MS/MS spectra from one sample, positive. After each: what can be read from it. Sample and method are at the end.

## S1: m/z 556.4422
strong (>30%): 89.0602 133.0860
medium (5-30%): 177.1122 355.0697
Likely Octaethylene glycol monododecyl ether, CCCCCCCCCCCCOCCOCCOCCOCCOCCOCCOCCOCCO or a close isomer (C28H58O9, [M+NH4]+). Likely class: Organooxygen compounds. Eluted at 623 s.
Peak assignments: 89.0602 C4H9O2+ | 133.0860 C6H13O3+ | 177.1122 C8H17O4+
Chance of each structure for C28H58O9 [M+NH4]+: 72% Octaethylene glycol monododecyl ether, CCCCCCCCCCCCOCCOCCOCCOCCOCCOCCOCCOCCO | 28% other

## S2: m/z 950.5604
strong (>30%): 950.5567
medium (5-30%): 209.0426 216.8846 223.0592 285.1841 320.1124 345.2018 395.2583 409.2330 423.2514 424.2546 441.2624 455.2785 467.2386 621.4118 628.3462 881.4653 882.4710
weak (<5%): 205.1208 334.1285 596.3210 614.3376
Likely formula C52H81NO13 ([M+Na]+, ion C52H81NNaO13+). Eluted at 627 s.
Peak assignments: 205.1208 C11H18NaO2+ | 209.0426 C8H10NaO5+ | 223.0592 C9H12NaO5+ | 285.1841 C17H26NaO2+ | 334.1285 C17H20NO6+ | 395.2583 C26H35O3+ | 423.2514 C25H36NaO4+ | 441.2624 C25H38NaO5+ | 455.2785 C26H40NaO5+ | 467.2386 C35H31O+ | 596.3210 C32H47NNaO8+ | 628.3462 C33H51NNaO9+ | 950.5567 C52H81NNaO13+ precursor
Chance of each structure for C52H81NO13 [M+Na]+: 5% COC1CC2CCC(C)C(O)(O2)C(=O)C(=O)N2CCCCC2C(=O)OC(C(C)CC2CCC(O)C(OC)C2)CC(=O)C(C)C=C(C)C(OC)C(OC)C(=O)C(C)CC(C)C=CC=CC=C1C | 4% COC1CC2CCC(C)C(O)(O2)C(=O)C(=O)N2CCCCC2C(=O)OC(C(C)CC2CCC(O)C(OC)C2)CC(=O)C(C)=CC(C)C(O)C(OC)C(=O)C(C)CCC(C)C=CC=CC=C1C | 3% Homorapamycin B, CCC1C=CC=CC=C(C)C(OC)CC2CCC(C)C(O)(O2)C(=O)C(=O)N2CCCCC2C(=O)OC(C(C)CC2CCC(O)C(OC)C2)CC(=O)C(C)C=C(C)C(O)C(OC)C(=O)C(C)C1 | 88% other

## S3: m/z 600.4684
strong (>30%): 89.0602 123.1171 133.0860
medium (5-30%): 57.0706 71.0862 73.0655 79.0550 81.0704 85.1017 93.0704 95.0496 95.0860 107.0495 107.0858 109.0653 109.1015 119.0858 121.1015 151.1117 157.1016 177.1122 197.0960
Tentatively Polidocanol, CCCCCCCCCCCCOCCOCCOCCOCCOCCOCCOCCOCCOCCO or a related isomer (C30H62O10, [M+NH4]+). Eluted at 627 s.
Peak assignments: 57.0706 C4H9+ | 71.0862 C5H11+ | 73.0655 C4H9O+ | 79.0550 C6H7+ | 81.0704 C6H9+ | 85.1017 C6H13+ | 89.0602 C4H9O2+ | 93.0704 C7H9+ | 95.0496 C6H7O+ | 95.0860 C7H11+ | 107.0495 C7H7O+ | 107.0858 C8H11+ | 109.0653 C7H9O+ | 109.1015 C8H13+ | 119.0858 C9H11+ | 121.1015 C9H13+ | 123.1171 C9H15+ | 133.0860 C6H13O3+ | 151.1117 C10H15O+ | 157.1016 C12H13+ | 177.1122 C8H17O4+ | 197.0960 C14H13O+
Chance of each structure for C30H62O10 [M+NH4]+: 58% Polidocanol, CCCCCCCCCCCCOCCOCCOCCOCCOCCOCCOCCOCCOCCO | 5% CCCCCCCCCCCCC(O)COCCOCCOCCOCCOCCOCCOCCOCCO | 3% CCCCCCCCCCCC(O)OCCOCCOCCOCCOCCOCCOCCOCCOCC | 34% other

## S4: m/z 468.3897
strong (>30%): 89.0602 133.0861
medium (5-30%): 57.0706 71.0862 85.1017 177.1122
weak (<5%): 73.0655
Tentatively Hexaethylene glycol monododecyl ether, CCCCCCCCCCCCOCCOCCOCCOCCOCCOCCO or a related isomer (C24H50O7, [M+NH4]+). Likely class: Organooxygen compounds. Eluted at 630 s.
Peak assignments: 57.0706 C4H9+ | 71.0862 C5H11+ | 73.0655 C4H9O+ | 85.1017 C6H13+
Chance of each structure for C24H50O7 [M+NH4]+: 57% Hexaethylene glycol monododecyl ether, CCCCCCCCCCCCOCCOCCOCCOCCOCCOCCO | 43% other

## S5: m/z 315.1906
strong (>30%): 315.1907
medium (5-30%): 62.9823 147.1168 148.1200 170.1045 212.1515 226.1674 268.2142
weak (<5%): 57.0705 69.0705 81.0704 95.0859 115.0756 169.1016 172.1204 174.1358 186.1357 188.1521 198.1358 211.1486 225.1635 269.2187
Fragments with one fitting formula: 174.1358 C6H16N5O+, 169.1016 C13H13+, 147.1168 C11H15+, 115.0756 C6H11O2+, 95.0859 C7H11+, 81.0704 C6H9+, 69.0705 C5H9+. Eluted at 629 s.

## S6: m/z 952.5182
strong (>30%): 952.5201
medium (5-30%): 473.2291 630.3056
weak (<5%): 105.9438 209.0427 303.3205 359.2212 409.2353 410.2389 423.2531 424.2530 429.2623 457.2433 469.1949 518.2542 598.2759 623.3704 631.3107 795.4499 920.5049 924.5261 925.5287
Ion formula probably C51H79KNO13+. This scan alone may not settle the call. Eluted at 625 s.
Peak assignments: 359.2212 C17H36KO5+ | 409.2353 C21H38KO5+ | 410.2389 C18H36NO9+ | 423.2531 C27H35O4+ | 424.2530 C29H37K+• | 429.2623 C21H42KO6+ | 457.2433 C23H37O9+ | 518.2542 C31H36NO6+ | 598.2759 C28H47KO11+• | 623.3704 C36H56KO6+ | 630.3056 C32H49KNO9+ | 795.4499 C49H63O9+ | 924.5261 C50H79KNO12+ | 952.5201 C51H79KNO13+ precursor

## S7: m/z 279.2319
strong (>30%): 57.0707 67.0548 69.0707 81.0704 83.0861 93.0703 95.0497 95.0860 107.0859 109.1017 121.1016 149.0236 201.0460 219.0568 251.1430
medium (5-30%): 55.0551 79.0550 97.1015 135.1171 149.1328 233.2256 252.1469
Composition C18H31O2+; not identified further. Eluted at 623 s.
Peak assignments: 55.0551 C4H7+ | 57.0707 C4H9+ | 67.0548 C5H7+ | 69.0707 C5H9+ | 79.0550 C6H7+ | 81.0704 C6H9+ | 83.0861 C6H11+ | 93.0703 C7H9+ | 95.0497 C6H7O+ | 95.0860 C7H11+ | 97.1015 C7H13+ | 107.0859 C8H11+ | 109.1017 C8H13+ | 121.1016 C9H13+ | 135.1171 C10H15+ | 149.1328 C11H17+

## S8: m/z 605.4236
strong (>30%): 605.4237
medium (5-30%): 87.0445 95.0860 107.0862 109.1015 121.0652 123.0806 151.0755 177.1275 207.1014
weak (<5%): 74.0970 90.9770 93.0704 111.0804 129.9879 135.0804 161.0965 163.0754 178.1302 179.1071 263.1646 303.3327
Likely Polidocanol, CCCCCCCCCCCCOCCOCCOCCOCCOCCOCCOCCOCCOCCO or a close isomer (C30H62O10, [M+Na]+). This ion alone may not settle the call. Eluted at 628 s.
Peak assignments: 87.0445 C4H7O2+ | 93.0704 C7H9+ | 95.0860 C7H11+ | 107.0862 C8H11+ | 109.1015 C8H13+ | 111.0804 C7H11O+ | 121.0652 C8H9O+ | 123.0806 C8H11O+ | 135.0804 C9H11O+ | 151.0755 C9H11O2+ | 161.0965 C11H13O+ | 163.0754 C10H11O2+ | 177.1275 C12H17O+ | 179.1071 C11H15O2+ | 207.1014 C12H15O3+ | 263.1646 C16H23O3+ | 605.4237 C30H62NaO10+ precursor

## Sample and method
Mass spectrometer: Q Exactive HF
Study design: A commercial natural products pool at 5 ug/mL was analysed by LC-MS/MS with data-dependent acquisition. Individual DDA parameters (AGC target, collision energy, Top N, exclusion, isolation window, resolution, microscans) were varied to find the best settings.
Preparation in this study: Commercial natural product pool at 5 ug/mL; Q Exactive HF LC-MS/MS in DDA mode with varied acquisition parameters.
Sample: method: DDA, isolation window setting 3; material: commercial natural products pool; dose: 5 ug/mL
Project: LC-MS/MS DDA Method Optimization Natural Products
